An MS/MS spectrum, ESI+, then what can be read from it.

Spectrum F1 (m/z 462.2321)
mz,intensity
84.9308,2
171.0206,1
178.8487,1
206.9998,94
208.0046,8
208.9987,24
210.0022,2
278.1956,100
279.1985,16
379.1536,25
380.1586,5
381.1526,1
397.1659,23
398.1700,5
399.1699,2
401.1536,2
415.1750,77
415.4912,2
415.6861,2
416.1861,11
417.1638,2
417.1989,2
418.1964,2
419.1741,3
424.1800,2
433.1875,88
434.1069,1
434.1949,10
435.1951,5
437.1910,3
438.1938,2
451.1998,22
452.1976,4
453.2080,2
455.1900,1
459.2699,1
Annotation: Mass differences fit C2H4 to 434.1949, C2H6O to 416.1861. No formula scored well. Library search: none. Elutes at 5.5 min.

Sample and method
Source given for the study: Rivulariaceae
Mass spectrometer: maXis
Preparation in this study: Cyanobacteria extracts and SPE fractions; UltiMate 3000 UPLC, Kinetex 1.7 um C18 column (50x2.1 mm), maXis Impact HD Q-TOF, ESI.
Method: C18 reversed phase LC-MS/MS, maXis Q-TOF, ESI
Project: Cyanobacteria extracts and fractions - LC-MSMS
Tags: Rivulariaceae, Cyanobacteria
